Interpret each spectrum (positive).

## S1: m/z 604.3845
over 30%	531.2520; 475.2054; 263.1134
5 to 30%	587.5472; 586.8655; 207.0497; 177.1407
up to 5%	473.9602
Composition C34H54NO8+; not identified further. A better scan would help confirm this. Much of the strong signal is not assigned to this ion. Elutes at 1.9 min.

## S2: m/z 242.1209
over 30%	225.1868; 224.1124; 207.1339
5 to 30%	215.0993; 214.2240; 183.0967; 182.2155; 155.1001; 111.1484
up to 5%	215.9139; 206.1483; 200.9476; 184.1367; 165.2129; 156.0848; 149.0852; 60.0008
Best ion formula, uncertain: C12H20NO2S+. A better scan would help confirm this. Much of the strong signal is not assigned to this ion. Elutes at 2.0 min.

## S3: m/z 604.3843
over 30%	263.1644 [C16H23O3+ from *CCOC(=O)CCc1cc(C)c(O)c(C(C)(C)C)c1]; 207.1019 [C12H15O3+]; 177.1275 [C12H17O+ from *Cc1cc(C)c(O)c(C(C)(C)C)c1]
5 to 30%	219.1383 [C14H19O2+ from *C(=O)CCc1cc(C)c(O)c(C(C)(C)C)c1]; 163.0755 [C10H11O2+]; 121.0647 [C8H9O+]
[M+NH4]+ of C34H50O8, probably Cc1cc(CCC(=O)OCCOCCOCCOC(=O)CCc2cc(C)c(O)c(C(C)(C)C)c2)cc(C(C)(C)C)c1O. Class: Benzene and substituted derivatives. Elutes at 2.1 min.
Ranked candidates for C34H50O8 [M+NH4]+: Cc1cc(CCC(=O)OCCOCCOCCOC(=O)CCc2cc(C)c(O)c(C(C)(C)C)c2)cc(C(C)(C)C)c1O, p=0.83; none of these, p=0.17

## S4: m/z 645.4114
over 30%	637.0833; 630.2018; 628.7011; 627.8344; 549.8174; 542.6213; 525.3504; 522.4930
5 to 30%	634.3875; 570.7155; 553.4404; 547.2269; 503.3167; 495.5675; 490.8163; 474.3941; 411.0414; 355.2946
Composition C36H57N2O8+; not identified further. This ion alone may not settle the call. Much of the strong signal is not assigned to this ion. Elutes at 2.3 min.

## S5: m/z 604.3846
over 30%	263.1645 [C16H23O3+ from *CCOC(=O)CCc1cc(C)c(O)c(C(C)(C)C)c1]; 207.1020 [C12H15O3+]; 177.1276 [C12H17O+ from *Cc1cc(C)c(O)c(C(C)(C)C)c1]
5 to 30%	219.1384 [C14H19O2+ from *C(=O)CCc1cc(C)c(O)c(C(C)(C)C)c1]; 163.0756 [C10H11O2+]; 121.0648 [C8H9O+]
[M+NH4]+ of C34H50O8, probably Cc1cc(CCC(=O)OCCOCCOCCOC(=O)CCc2cc(C)c(O)c(C(C)(C)C)c2)cc(C(C)(C)C)c1O. Class: Benzene and substituted derivatives. Elutes at 2.3 min.
Ranked candidates for C34H50O8 [M+NH4]+: Cc1cc(CCC(=O)OCCOCCOCCOC(=O)CCc2cc(C)c(O)c(C(C)(C)C)c2)cc(C(C)(C)C)c1O, p=0.83; none of these, p=0.17

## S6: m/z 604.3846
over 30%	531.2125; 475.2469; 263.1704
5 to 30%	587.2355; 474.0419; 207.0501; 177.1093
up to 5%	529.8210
Composition C34H54NO8+; not identified further. A better scan would help confirm this. Much of the strong signal is not assigned to this ion. Elutes at 2.3 min.

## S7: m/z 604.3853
over 30%	263.1646 [C16H23O3+ from *CCOC(=O)CCc1cc(C)c(O)c(C(C)(C)C)c1]; 207.1021 [C12H15O3+]; 177.1277 [C12H17O+ from *Cc1cc(C)c(O)c(C(C)(C)C)c1]
5 to 30%	219.1385 [C14H19O2+ from *C(=O)CCc1cc(C)c(O)c(C(C)(C)C)c1]; 163.0757 [C10H11O2+]; 121.0648 [C8H9O+]
up to 5%	133.0861
[M+NH4]+ of C34H50O8, probably Cc1cc(CCC(=O)OCCOCCOCCOC(=O)CCc2cc(C)c(O)c(C(C)(C)C)c2)cc(C(C)(C)C)c1O. Class: Benzene and substituted derivatives. Elutes at 2.4 min.
Ranked candidates for C34H50O8 [M+NH4]+: Cc1cc(CCC(=O)OCCOCCOCCOC(=O)CCc2cc(C)c(O)c(C(C)(C)C)c2)cc(C(C)(C)C)c1O, p=0.83; none of these, p=0.17

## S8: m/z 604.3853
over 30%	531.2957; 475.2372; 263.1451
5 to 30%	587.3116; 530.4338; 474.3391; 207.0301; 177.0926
Composition C34H54NO8+; not identified further. A better scan would help confirm this. Elutes at 2.5 min.

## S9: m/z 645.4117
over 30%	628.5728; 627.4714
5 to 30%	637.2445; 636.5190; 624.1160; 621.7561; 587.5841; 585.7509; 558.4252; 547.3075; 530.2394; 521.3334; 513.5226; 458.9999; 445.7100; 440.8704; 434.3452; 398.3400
Best ion formula, uncertain: C36H57N2O8+. This ion alone may not settle the call. Much of the strong signal is not assigned to this ion. Elutes at 2.5 min.

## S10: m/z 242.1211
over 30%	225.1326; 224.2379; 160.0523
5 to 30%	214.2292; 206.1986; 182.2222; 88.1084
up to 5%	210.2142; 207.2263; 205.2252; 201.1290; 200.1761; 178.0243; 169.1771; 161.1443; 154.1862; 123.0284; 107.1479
Best ion formula, uncertain: C12H20NO2S+. A better scan would help confirm this. Much of the strong signal is not assigned to this ion. Elutes at 2.5 min.

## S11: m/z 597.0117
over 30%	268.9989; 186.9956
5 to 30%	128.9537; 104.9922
Reads as salt cluster ion (C14H21O14Na8+). Elutes at 2.6 min.

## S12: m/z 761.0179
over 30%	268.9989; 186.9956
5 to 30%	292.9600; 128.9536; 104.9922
Reads as salt cluster ion (C18H27O18Na10+). Elutes at 2.7 min.

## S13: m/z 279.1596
over 30%	149.0235 [C8H5O3+]
Best ion formula, uncertain: C16H23O4+. Class: Benzene and substituted derivatives. Elutes at 2.9 min.
Ranked candidates for C16H22O4 [M+H]+: Dibutyl phthalate, CCCCOC(=O)c1ccccc1C(=O)OCCCC, p=0.27; Octyl hydrogen phthalate, CCCCCCCCOC(=O)c1ccccc1C(=O)O, p=0.04; Diisobutyl phthalate, CC(C)COC(=O)c1ccccc1C(=O)OCC(C)C, p=0.03; none of these, p=0.66

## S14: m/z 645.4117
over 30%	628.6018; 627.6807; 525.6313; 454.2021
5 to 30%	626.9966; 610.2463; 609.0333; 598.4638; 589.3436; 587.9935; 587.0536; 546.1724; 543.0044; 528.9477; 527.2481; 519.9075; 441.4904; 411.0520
Composition C36H57N2O8+; not identified further. This ion alone may not settle the call. Much of the strong signal is not assigned to this ion. Elutes at 3.0 min.

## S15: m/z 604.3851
over 30%	263.1645 [C16H23O3+ from *CCOC(=O)CCc1cc(C)c(O)c(C(C)(C)C)c1]; 207.1020 [C12H15O3+]; 177.1276 [C12H17O+ from *Cc1cc(C)c(O)c(C(C)(C)C)c1]
5 to 30%	219.1384 [C14H19O2+ from *C(=O)CCc1cc(C)c(O)c(C(C)(C)C)c1]; 163.0757 [C10H11O2+]; 121.0649 [C8H9O+]
[M+NH4]+ of C34H50O8, probably Cc1cc(CCC(=O)OCCOCCOCCOC(=O)CCc2cc(C)c(O)c(C(C)(C)C)c2)cc(C(C)(C)C)c1O. Class: Benzene and substituted derivatives. Elutes at 3.0 min.
Ranked candidates for C34H50O8 [M+NH4]+: Cc1cc(CCC(=O)OCCOCCOCCOC(=O)CCc2cc(C)c(O)c(C(C)(C)C)c2)cc(C(C)(C)C)c1O, p=0.83; none of these, p=0.17

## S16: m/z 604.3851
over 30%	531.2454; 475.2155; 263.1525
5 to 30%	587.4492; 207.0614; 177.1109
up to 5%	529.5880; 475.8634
Composition C34H54NO8+; not identified further. A better scan would help confirm this. Elutes at 3.1 min.

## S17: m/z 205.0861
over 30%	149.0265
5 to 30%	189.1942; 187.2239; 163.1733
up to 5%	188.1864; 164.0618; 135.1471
Likely inorganic or metal-containing ion. A better scan would help confirm this. Elutes at 3.1 min.

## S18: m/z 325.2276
over 30%	325.2278 [C21H29N2O+ precursor]; 233.1651 [C14H21N2O+ (C7H8 lost)]; 91.0541 [C7H7+ benzyl/tropylium]
[M]+ of C21H29N2O, probably Denatonium, CC[N+](CC)(CC(=O)Nc1c(C)cccc1C)Cc1ccccc1. Class: Carboxylic acids and derivatives. Elutes at 3.1 min.
Ranked candidates for C21H29N2O [M]+: Denatonium, CC[N+](CC)(CC(=O)Nc1c(C)cccc1C)Cc1ccccc1, p=0.90; none of these, p=0.10

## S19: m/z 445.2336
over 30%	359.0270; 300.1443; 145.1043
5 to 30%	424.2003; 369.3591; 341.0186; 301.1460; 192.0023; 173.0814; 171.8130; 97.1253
Likely siloxane background ion. A better scan would help confirm this. Elutes at 3.1 min.

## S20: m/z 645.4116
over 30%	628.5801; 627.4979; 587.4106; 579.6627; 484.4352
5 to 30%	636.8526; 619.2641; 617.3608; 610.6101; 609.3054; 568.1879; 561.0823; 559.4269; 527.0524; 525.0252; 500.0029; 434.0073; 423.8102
Best ion formula, uncertain: C36H57N2O8+. This ion alone may not settle the call. Much of the strong signal is not assigned to this ion. Elutes at 3.2 min.

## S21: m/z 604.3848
over 30%	263.1644 [C16H23O3+ from *CCOC(=O)CCc1cc(C)c(O)c(C(C)(C)C)c1]; 207.1019 [C12H15O3+]; 177.1276 [C12H17O+ from *Cc1cc(C)c(O)c(C(C)(C)C)c1]
5 to 30%	219.1384 [C14H19O2+ from *C(=O)CCc1cc(C)c(O)c(C(C)(C)C)c1]; 163.0755 [C10H11O2+]; 121.0648 [C8H9O+]
[M+NH4]+ of C34H50O8, probably Cc1cc(CCC(=O)OCCOCCOCCOC(=O)CCc2cc(C)c(O)c(C(C)(C)C)c2)cc(C(C)(C)C)c1O. Class: Benzene and substituted derivatives. Elutes at 3.2 min.
Ranked candidates for C34H50O8 [M+NH4]+: Cc1cc(CCC(=O)OCCOCCOCCOC(=O)CCc2cc(C)c(O)c(C(C)(C)C)c2)cc(C(C)(C)C)c1O, p=0.83; none of these, p=0.17

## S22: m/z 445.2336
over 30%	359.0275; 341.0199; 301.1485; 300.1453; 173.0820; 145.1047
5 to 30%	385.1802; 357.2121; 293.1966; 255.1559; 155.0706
Likely siloxane background ion. A better scan would help confirm this. Elutes at 3.3 min.

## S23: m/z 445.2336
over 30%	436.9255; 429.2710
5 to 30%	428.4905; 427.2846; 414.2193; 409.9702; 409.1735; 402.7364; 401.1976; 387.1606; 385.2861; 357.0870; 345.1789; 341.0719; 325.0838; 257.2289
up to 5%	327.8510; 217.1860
Likely siloxane background ion. A better scan would help confirm this. Elutes at 3.3 min.

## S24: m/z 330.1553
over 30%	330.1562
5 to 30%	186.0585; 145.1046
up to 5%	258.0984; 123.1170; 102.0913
Ranked ion formulas (unconfirmed): C16H28NO2S2+ (score 0.86, explains 100%). Top candidate: [M+H]+ of C16H27NO2S2. Assuming C16H28NO2S2+: peaks explained: 258.0984 C12H20NOS2+, 186.0585 C8H12NO2S+, 145.1046 C8H17S+, 123.1170 C9H15+, 102.0913 C5H12NO+. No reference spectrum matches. Elutes at 3.4 min.

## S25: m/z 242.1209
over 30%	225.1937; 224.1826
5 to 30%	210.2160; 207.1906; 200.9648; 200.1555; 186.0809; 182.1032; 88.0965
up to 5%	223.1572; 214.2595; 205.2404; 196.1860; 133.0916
Best ion formula, uncertain: C12H20NO2S+. A better scan would help confirm this. Much of the strong signal is not assigned to this ion. Elutes at 3.4 min.

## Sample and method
Source: Homo sapiens
MS platform: LTQ Orbitrap Velos
Study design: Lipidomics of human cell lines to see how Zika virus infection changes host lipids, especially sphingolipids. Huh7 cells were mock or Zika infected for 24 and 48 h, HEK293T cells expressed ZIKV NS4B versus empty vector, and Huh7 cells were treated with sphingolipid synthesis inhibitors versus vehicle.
Time: 72 h
Treatment: vehicle (DMSO)
Strain: Huh7 cell line
Method: positive ion mode lipidomics, LC-MS/MS
Material: cultured cells (lipid extract)
Project: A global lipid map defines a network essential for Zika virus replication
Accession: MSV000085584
